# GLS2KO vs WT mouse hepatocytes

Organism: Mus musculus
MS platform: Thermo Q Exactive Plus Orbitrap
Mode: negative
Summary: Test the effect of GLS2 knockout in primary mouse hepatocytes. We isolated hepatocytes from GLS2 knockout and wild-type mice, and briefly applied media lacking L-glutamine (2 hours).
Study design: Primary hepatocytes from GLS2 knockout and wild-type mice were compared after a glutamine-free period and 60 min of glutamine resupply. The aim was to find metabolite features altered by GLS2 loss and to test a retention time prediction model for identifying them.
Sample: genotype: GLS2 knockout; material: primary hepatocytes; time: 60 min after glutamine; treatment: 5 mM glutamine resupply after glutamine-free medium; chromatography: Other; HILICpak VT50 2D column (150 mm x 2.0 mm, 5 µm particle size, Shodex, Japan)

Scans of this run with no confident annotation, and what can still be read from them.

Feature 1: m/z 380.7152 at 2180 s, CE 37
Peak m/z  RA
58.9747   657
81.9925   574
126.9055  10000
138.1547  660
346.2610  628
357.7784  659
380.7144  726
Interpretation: Reads as inorganic or metal-containing ion. (p = 0.65)

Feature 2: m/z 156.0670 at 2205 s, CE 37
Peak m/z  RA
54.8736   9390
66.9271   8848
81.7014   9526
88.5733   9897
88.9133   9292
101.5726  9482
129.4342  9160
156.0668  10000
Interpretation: Composition C7H10NO3-; not identified further. Another ion of the same compound would help confirm this. Some main peaks are unassigned, so the spectrum may be mixed.

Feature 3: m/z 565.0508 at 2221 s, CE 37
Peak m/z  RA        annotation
78.9592   6948      O3P-
84.0309   948
96.9696   2028      H2O4P-
322.9984  1179
323.0298  10000     C9H12N2O9P-
377.7858  1085
541.6906  1155
Interpretation: [M-H]- of C15H24N2O17P2; probably Uridine diphosphate glucose, O=c1nc(O)ccn1C1OC(COP(=O)(O)OP(=O)(O)OC2OC(CO)C(O)C(O)C2O)C(O)C1O or a near isomer. (p = 0.73).
Possible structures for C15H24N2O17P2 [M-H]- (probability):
Uridine diphosphate glucose, O=c1nc(O)ccn1C1OC(COP(=O)(O)OP(=O)(O)OC2OC(CO)C(O)C(O)C2O)C(O)C1O, p=73%
O=c1ccn(C2OC(COP(=O)(O)OP(=O)(O)OC3OC(C(O)CO)C(O)C3O)C(O)C2O)c(=O)[nH]1, p=7%
O=CC(O)C(O)C(O)C(CO)OP(=O)(OCC1OC(n2ccc(=O)[nH]c2=O)C(O)C1O)OP(=O)(O)O, p=4%
not listed, p=16%

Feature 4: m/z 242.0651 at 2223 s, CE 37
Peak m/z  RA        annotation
75.1277   1464
75.6959   1307
92.5758   1298
102.0561  10000     C4H8NO2-
103.5225  1466
166.6452  1261
170.0441  5337      C5H9NNaO4- (loss of C3H4O2)
174.0777  5596      C7H12NO4- (loss of CHNaO2)
187.5636  1251
211.6806  1272
Interpretation: Ion C8H13NNaO6-, likely [M-H+HCOONa]- of C7H13NO4; structure open. Another ion of the same compound would help confirm this. (p = 0.92)

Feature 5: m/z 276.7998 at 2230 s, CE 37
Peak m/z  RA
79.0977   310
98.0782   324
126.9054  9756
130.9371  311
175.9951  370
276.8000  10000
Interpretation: Reads as inorganic or metal-containing ion. (p = 0.65)

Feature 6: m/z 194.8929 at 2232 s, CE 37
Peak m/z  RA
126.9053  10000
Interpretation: Reads as inorganic or metal-containing ion. (p = 0.65)

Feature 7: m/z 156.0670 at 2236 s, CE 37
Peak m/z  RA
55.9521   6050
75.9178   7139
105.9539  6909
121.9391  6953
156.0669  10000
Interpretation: Tentative composition C7H10NO3-. Some main peaks are unassigned, so the spectrum may be mixed.

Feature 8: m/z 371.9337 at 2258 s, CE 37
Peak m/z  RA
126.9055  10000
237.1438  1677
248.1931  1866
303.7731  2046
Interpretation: Reads as inorganic or metal-containing ion. (p = 0.65)

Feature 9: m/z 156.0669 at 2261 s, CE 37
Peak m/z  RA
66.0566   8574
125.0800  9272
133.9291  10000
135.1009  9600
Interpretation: Tentative composition C7H10NO3-. Some main peaks are unassigned, so the spectrum may be mixed.

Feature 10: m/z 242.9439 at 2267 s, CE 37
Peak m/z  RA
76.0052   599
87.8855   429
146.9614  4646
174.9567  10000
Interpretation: Reads as inorganic or metal-containing ion. (p = 0.65)

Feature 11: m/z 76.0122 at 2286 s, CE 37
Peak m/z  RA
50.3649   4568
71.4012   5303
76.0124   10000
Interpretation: Composition C2H3O3-; not identified further. The selected precursor is its M+1 isotope peak.

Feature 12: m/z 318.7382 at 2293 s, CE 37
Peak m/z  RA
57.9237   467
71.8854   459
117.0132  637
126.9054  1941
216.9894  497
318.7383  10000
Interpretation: Reads as inorganic or metal-containing ion. (p = 0.65)

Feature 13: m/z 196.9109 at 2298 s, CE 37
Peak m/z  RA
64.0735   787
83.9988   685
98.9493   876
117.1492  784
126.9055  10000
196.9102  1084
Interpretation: Reads as inorganic or metal-containing ion. (p = 0.65)

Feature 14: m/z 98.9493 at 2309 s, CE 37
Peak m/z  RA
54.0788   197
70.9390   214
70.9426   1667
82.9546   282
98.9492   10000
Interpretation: Reads as inorganic or metal-containing ion. (p = 0.65)

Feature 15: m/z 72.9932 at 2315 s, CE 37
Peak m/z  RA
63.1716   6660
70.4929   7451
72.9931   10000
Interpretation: Composition C2HO3-; not identified further. A better scan would help confirm this. Some main peaks are unassigned, so the spectrum may be mixed.

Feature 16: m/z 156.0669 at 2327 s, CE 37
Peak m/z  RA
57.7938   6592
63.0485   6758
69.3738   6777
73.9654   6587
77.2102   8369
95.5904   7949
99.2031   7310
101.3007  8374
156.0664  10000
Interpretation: Composition C7H10NO3-; not identified further. Another ion of the same compound would help confirm this. Some main peaks are unassigned, so the spectrum may be mixed.

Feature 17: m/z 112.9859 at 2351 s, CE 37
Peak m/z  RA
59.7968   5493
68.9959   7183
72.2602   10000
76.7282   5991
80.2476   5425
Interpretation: Composition C2F3O2-; not identified further. A better scan would help confirm this. Some main peaks are unassigned, so the spectrum may be mixed.

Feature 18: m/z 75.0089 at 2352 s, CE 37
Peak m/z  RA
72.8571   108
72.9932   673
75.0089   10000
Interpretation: Composition C2H3O3-; not identified further. A better scan would help confirm this.

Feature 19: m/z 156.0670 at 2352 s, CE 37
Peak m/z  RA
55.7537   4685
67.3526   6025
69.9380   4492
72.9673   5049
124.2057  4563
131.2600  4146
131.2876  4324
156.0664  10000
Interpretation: Composition C7H10NO3-; not identified further. Another ion of the same compound would help confirm this. Some main peaks are unassigned, so the spectrum may be mixed.

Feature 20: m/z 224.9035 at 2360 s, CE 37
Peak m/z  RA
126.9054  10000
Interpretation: Reads as inorganic or metal-containing ion. (p = 0.65)

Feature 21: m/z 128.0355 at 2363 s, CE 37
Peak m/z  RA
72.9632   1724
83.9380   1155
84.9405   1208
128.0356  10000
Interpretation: Tentative composition C5H6NO3-.

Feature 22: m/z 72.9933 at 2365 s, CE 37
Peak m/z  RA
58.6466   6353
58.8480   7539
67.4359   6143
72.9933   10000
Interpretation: Tentative composition C2HO3-. May be an in-source fragment. Some main peaks are unassigned, so the spectrum may be mixed.

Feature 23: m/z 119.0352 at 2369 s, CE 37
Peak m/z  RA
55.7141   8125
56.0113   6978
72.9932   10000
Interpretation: Composition C4H7O4-; not identified further. A better scan would help confirm this. Some main peaks are unassigned, so the spectrum may be mixed.

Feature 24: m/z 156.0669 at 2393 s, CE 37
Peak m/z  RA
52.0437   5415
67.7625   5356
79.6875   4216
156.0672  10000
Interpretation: Composition C7H10NO3-; not identified further. Another ion of the same compound would help confirm this. Some main peaks are unassigned, so the spectrum may be mixed.

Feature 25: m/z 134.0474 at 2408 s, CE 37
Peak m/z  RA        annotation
59.9285   517
92.0258   531       C4H2N3- (loss of CH2N2)
107.0368  4265      C4H3N4- (loss of HCN)
134.0477  10000     C5H4N5- precursor
Interpretation: Tentatively Adenine, Nc1nc[nH]c2ncnc1-2 (C5H5N5, [M-H]-). (p = 0.60).
Possible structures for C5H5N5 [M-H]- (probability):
Adenine, Nc1nc[nH]c2ncnc1-2, p=60%
1H-Pyrazolo[3,4-d]pyrimidin-4-amine, Nc1ncnc2[nH]ncc12, p=15%
not listed, p=25%

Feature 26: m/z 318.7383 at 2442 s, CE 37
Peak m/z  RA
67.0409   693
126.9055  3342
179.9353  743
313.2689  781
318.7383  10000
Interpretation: Reads as inorganic or metal-containing ion. (p = 0.65)

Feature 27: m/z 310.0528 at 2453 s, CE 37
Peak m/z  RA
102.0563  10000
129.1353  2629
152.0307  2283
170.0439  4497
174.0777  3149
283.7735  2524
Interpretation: Unassigned.

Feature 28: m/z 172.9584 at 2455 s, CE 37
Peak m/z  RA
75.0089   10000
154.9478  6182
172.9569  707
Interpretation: Losses from the precursor: H2O to 154.9478. The spectrum may be mixed.

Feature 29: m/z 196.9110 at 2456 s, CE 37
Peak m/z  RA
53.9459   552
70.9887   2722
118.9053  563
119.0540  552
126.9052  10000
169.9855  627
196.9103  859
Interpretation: Reads as inorganic or metal-containing ion. (p = 0.65)
